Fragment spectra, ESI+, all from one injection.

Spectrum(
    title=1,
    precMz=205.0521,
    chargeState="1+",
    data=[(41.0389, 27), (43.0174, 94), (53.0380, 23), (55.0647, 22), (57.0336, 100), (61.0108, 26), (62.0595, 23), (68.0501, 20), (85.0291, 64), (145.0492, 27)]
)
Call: Small ions: 145.0492 C6H9O4+, 57.0336 C3H5O+, 53.0380 C4H5+, 43.0174 C2H3O+, 41.0389 C3H5+. Observed at 4.5 min. Energy setting: 20.

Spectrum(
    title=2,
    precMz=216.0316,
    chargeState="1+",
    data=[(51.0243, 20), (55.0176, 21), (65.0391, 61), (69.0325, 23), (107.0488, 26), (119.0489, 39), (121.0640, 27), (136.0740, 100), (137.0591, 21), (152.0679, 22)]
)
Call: Small ions: 121.0640 C8H9O+, 107.0488 C7H7O+, 55.0176 C3H3O+. Observed at 4.5 min. Energy setting: 20.

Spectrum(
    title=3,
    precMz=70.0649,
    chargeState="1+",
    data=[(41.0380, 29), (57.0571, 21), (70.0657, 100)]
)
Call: Composition C4H8N+; not identified further. This scan alone may not settle the call. (p = 0.95). Observed at 4.5 min. Energy setting: 20.
Peak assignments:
m/z 70.0657 precursor
m/z 41.0380 C3H5+ loss of CH3N
Ranked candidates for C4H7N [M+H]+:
2-methylcyclopropan-1-imine, CC1CC1=N, p=0.07
N-methylprop-2-yn-1-amine, C#CCNC, p=0.03
not listed, p=0.90

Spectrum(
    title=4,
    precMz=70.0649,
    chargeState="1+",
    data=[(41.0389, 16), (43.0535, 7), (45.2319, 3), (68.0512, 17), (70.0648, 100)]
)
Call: Composition C4H8N+; not identified further. Possibly formed in the source. (p = 0.99). Observed at 4.7 min. Energy setting: 20.
Peak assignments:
m/z 70.0648 precursor
m/z 43.0535 C3H7+ loss of HCN
m/z 41.0389 C3H5+ loss of CH3N

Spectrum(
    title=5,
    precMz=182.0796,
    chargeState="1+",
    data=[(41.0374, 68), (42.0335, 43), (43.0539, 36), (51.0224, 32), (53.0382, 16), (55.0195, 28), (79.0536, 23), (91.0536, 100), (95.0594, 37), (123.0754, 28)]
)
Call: Composition C9H12NO3+; not identified further. This scan alone may not settle the call. (p = 0.93). Observed at 4.5 min. Energy setting: 20.
Peak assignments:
m/z 91.0536 C7H7+ loss of C2H5NO3
m/z 79.0536 C6H7+
m/z 53.0382 C4H5+
m/z 51.0224 C4H3+
m/z 43.0539 C3H7+
m/z 42.0335 C2H4N+
Ranked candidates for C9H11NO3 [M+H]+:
Tyrosine, NC(Cc1ccc(O)cc1)C(=O)O, p=0.21
not listed, p=0.79

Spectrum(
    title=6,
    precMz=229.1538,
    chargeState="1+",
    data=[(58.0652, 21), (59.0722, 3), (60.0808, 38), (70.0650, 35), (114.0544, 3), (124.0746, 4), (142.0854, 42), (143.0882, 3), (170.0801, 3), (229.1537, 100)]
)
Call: Tentatively Tmap, CC(C(=O)N1CCCC1C(=O)[O-])[N+](C)(C)C (C11H21N2O3, [M]+). Likely class: Carboxylic acids and derivatives. (p = 0.70). Observed at 4.5 min. Energy setting: 20.
Peak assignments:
m/z 229.1537 precursor
m/z 170.0801 C8H12NO3+ loss of C3H9N
m/z 142.0854 C7H12NO2+ loss of C4H9NO
m/z 124.0746 C7H10NO+
m/z 114.0544 C5H8NO2+
m/z 70.0650 C4H8N+
m/z 60.0808 C3H10N+
m/z 58.0652 C3H8N+
Ranked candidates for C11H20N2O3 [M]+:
Tmap, CC(C(=O)N1CCCC1C(=O)[O-])[N+](C)(C)C, p=0.70
not listed, p=0.30

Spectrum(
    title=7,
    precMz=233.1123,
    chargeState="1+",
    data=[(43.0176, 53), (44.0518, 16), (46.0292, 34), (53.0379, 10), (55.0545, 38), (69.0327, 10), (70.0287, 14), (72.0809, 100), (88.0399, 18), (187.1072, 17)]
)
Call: Best ion formula, uncertain: C9H17N2O5+. Likely class: Carboxylic acids and derivatives. (p = 0.81). Observed at 4.7 min. Energy setting: 20.
Peak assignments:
m/z 187.1072 C8H15N2O3+ loss of CH2O2
m/z 88.0399 C3H6NO2+
m/z 72.0809 C4H10N+
m/z 70.0287 C3H4NO+
m/z 69.0327 C4H5O+
m/z 55.0545 C4H7+
m/z 53.0379 C4H5+
m/z 46.0292 CH4NO+
m/z 43.0176 C2H3O+
Ranked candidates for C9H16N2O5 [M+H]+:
H-val-asp-oh, CC(C)C(N)C(=O)NC(CC(=O)O)C(=O)O, p=0.13
not listed, p=0.87

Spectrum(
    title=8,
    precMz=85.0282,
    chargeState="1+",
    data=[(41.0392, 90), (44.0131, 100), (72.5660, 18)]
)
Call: Composition C4H5O2+; not identified further. Possibly formed in the source. Much of the strong signal is not assigned to this ion. Observed at 4.5 min. Energy setting: 20.

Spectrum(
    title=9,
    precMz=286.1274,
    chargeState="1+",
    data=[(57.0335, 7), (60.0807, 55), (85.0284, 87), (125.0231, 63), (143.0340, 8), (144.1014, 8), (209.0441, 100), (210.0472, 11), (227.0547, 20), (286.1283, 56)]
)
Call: Tentatively 5-hydroxymethyl-2-furoylcarnitine, C[N+](C)(C)CC(CC(=O)[O-])OC(=O)c1ccc(CO)o1 (C13H19NO6, [M+H]+). (p = 0.51). Observed at 4.7 min. Energy setting: 20.
Peak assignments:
m/z 286.1283 precursor
m/z 227.0547 C10H11O6+ loss of C3H9N
m/z 209.0441 C10H9O5+ loss of C3H11NO
m/z 144.1014 C7H14NO2+
m/z 143.0340 C6H7O4+
m/z 125.0231 C6H5O3+
m/z 85.0284 C4H5O2+
m/z 60.0807 C3H10N+
m/z 57.0335 C3H5O+
Ranked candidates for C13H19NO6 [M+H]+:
5-hydroxymethyl-2-furoylcarnitine, C[N+](C)(C)CC(CC(=O)[O-])OC(=O)c1ccc(CO)o1, p=0.51
C=C(C(=C)C(=O)OC(CC(=O)[O-])C[N+](C)(C)C)C(=O)O, p=0.06
not listed, p=0.43

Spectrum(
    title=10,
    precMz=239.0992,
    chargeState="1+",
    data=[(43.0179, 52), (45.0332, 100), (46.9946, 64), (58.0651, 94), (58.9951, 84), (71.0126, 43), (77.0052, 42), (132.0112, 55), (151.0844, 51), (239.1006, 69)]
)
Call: Likely 2,5-Bis(acetylamino)pentanoic acid, CC(=O)NCCCC(NC(C)=O)C(=O)O (C9H16N2O4, [M+Na]+). Another ion of the same compound would help confirm this. (p = 0.81). Observed at 4.7 min. Energy setting: 20.
Peak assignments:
m/z 239.1006 precursor
m/z 151.0844 C6H12N2NaO+ loss of C3H4O3
m/z 71.0126 C3H3O2+
m/z 58.0651 C3H8N+
m/z 45.0332 C2H5O+
m/z 43.0179 C2H3O+

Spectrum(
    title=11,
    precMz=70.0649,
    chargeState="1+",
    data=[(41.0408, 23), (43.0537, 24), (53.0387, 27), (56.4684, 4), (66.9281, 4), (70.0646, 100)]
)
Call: Best ion formula, uncertain: C4H8N+. (p = 0.78). Observed at 4.7 min. Energy setting: 20.
Peak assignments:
m/z 70.0646 precursor
m/z 53.0387 C4H5+ loss of NH3
m/z 43.0537 C3H7+ loss of HCN

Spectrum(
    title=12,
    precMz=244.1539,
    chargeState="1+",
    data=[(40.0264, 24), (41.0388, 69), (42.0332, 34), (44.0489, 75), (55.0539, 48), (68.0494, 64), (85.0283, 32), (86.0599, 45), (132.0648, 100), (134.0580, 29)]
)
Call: Best ion formula, uncertain: C12H22NO4+. This scan alone may not settle the call. (p = 0.78). Observed at 4.7 min. Energy setting: 20.
Peak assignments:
m/z 132.0648 C5H10NO3+
m/z 86.0599 C4H8NO+
m/z 85.0283 C4H5O2+
m/z 68.0494 C4H6N+
m/z 55.0539 C4H7+
m/z 44.0489 C2H6N+
m/z 42.0332 C2H4N+
m/z 41.0388 C3H5+

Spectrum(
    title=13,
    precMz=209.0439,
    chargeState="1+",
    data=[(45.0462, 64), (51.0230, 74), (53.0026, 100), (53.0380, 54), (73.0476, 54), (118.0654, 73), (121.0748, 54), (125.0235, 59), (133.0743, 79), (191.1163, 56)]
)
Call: Small ions: 125.0235 C6H5O3+, 53.0380 C4H5+, 51.0230 C4H3+. Observed at 4.7 min. Energy setting: 20.

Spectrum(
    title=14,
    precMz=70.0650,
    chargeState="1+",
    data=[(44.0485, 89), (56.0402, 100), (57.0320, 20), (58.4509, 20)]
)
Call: Composition C4H8N+; not identified further. This scan alone may not settle the call. Much of the strong signal is not assigned to this ion. Observed at 4.5 min. Energy setting: 20.

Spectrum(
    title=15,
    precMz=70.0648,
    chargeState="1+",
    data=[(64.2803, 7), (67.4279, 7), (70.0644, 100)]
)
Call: Composition C4H8N+; not identified further. Possibly formed in the source. Observed at 4.6 min. Energy setting: 20.

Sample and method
Sample origin: Homo sapiens
MS platform: Bruker TIMS tof MS
Sample metadata: extract: FASP residue (concentrate); material: urine; chromatography: Reversed phase; Bruker Intensity Solo 1.8 C18-2 (2.1 × 100 mm 1.8 μm 90 Å)
Title: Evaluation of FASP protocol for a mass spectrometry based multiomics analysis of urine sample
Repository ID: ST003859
